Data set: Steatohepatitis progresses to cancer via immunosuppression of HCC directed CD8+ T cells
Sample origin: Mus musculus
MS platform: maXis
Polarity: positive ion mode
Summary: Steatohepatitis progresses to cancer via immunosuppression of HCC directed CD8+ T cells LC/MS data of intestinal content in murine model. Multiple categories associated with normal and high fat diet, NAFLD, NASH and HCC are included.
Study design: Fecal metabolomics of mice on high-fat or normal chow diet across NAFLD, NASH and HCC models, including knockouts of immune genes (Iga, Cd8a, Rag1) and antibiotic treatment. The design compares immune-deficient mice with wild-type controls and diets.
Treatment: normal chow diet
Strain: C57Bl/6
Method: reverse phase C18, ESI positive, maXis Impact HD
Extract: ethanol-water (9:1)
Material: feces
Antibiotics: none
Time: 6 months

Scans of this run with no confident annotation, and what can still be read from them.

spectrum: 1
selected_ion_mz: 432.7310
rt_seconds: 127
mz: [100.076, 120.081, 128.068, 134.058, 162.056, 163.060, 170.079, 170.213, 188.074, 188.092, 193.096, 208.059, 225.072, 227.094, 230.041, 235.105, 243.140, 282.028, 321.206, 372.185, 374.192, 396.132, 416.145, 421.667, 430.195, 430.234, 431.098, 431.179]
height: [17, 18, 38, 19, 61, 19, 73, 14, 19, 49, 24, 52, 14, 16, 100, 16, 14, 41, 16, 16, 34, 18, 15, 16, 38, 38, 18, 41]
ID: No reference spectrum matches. No formula scored well. Small ions: 120.081 C8H10N+, 100.076 C5H10NO+. Possible markers: 120.081 (phenylalanine immonium).

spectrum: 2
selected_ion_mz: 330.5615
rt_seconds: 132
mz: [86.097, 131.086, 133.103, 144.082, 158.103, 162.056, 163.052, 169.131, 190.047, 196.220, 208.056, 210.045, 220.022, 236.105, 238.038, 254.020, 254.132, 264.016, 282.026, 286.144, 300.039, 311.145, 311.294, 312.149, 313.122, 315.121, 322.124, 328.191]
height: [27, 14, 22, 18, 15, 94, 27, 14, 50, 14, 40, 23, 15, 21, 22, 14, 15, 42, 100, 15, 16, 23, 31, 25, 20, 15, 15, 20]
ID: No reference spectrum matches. No formula scored well. Small ions: 86.097 C5H12N+. Possible markers: 86.097 (leucine or isoleucine immonium).

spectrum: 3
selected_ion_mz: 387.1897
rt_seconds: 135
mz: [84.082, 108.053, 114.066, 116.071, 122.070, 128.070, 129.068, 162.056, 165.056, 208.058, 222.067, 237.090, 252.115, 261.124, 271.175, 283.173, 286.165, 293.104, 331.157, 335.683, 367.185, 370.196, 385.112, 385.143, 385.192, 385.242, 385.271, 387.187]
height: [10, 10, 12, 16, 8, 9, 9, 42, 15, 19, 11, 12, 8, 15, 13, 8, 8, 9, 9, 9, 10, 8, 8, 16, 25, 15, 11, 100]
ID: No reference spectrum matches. No formula scored well. Losses from the precursor: HF to 367.185. Small ions: 116.071 C5H10NO2+, 84.082 C5H10N+. Possible markers: 84.082 (lysine or pipecolate immonium).
